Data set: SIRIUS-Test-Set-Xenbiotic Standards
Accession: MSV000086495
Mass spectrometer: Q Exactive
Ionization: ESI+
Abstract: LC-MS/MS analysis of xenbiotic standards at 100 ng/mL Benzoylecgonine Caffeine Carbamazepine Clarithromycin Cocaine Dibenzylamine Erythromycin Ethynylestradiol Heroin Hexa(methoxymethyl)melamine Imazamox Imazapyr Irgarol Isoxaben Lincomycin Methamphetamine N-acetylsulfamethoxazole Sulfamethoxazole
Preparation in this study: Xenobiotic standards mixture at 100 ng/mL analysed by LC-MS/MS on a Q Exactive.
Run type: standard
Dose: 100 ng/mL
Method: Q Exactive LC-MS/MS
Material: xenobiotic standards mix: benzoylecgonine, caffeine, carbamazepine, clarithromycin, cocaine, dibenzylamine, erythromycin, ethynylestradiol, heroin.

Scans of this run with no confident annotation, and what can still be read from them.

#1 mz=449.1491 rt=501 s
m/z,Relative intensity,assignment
449.1486,7,C19H31O8P2+ (precursor)
393.0861,100,C15H23O8P2+ (loss of C4H8)
337.0236,88,C11H15O8P2+
260.9919,7,
175.0157,5,C6H8O4P+
83.0498,24,C5H7O+
Annotation: [M+H]+ of C19H30O8P2; best candidate, uncertain: CC(C)(C)c1ccc(OP2(=O)OCC3(COP(=O)(O)OC3)CO2)c(C(C)(C)C)c1. (p = 0.51).
Ranked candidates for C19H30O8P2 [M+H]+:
- CC(C)(C)c1ccc(OP2(=O)OCC3(COP(=O)(O)OC3)CO2)c(C(C)(C)C)c1 0.51
- something else 0.49

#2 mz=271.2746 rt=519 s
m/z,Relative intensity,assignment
271.2743,29,C16H35N2O+ (precursor)
254.2477,13,C16H32NO+ (loss of NH3)
240.2322,100,C15H30NO+ (loss of CH5N)
Annotation: Tentatively N-[3-(methylamino)propyl]dodecanamide, CCCCCCCCCCCC(=O)NCCCNC or a related isomer (C16H34N2O, [M+H]+). (p = 0.67).
Ranked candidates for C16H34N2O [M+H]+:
- N-[3-(methylamino)propyl]dodecanamide, CCCCCCCCCCCC(=O)NCCCNC 0.67
- something else 0.33

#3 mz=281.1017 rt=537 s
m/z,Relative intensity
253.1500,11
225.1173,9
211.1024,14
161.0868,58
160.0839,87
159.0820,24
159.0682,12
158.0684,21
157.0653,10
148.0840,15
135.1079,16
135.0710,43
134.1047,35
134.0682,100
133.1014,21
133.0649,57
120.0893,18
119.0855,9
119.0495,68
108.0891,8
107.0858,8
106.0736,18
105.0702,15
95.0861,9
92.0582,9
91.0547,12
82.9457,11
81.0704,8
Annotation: Mass differences fit C6H10O5 to 119.0495, C6H8O6 to 105.0702. Low-mass fragments fit 133.1014 C10H13+, 119.0855 C9H11+, 107.0858 C8H11+, 105.0702 C8H9+, 95.0861 C7H11+, 91.0547 C7H7+, 81.0704 C6H9+. No confident formula. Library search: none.

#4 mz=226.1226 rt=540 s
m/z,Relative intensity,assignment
226.1226,15,C15H16NO+ (precursor)
181.1012,8,C14H13+ (loss of CH3NO)
162.0075,15,
148.0759,7,C9H10NO+ (loss of C6H6)
143.9967,10,
91.0548,100,C7H7+
84.9603,14,
Annotation: Ion formula probably C15H16NO+. (p = 0.82)

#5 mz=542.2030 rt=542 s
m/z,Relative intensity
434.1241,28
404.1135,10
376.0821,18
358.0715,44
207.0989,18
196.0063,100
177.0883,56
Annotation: Ranked ion formulas (unconfirmed): C25H34N3NaO7P+ 0.39. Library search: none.

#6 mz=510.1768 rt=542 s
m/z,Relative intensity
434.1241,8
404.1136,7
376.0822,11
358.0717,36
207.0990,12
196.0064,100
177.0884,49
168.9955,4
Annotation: Ranked ion formulas (unconfirmed): C22H33NNaO9S+ 0.48. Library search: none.

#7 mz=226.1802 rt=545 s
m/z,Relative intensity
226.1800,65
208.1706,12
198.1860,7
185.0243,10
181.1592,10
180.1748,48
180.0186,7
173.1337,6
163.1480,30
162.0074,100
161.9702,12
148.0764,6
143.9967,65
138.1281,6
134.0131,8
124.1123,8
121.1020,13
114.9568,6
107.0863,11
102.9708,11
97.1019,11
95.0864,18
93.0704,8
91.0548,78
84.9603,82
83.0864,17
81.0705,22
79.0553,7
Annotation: Ion formula probably C13H24NO2+.

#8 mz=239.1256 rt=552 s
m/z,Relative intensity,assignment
239.1255,100,C11H20NaO4+ (precursor)
221.1175,5,
196.1034,6,
183.1017,35,C10H15O3+ (loss of CH5NaO)
165.0901,7,
139.0753,5,C8H11O2+
137.0961,6,C9H13O+
135.8871,5,
123.0809,12,C8H11O+
97.0289,20,C5H5O2+
95.0860,7,C7H11+
91.0552,5,C7H7+
89.0602,7,C4H9O2+
82.8802,4,
Annotation: Likely formula C11H20O4 ([M+Na]+, ion C11H20NaO4+). (p = 0.78)
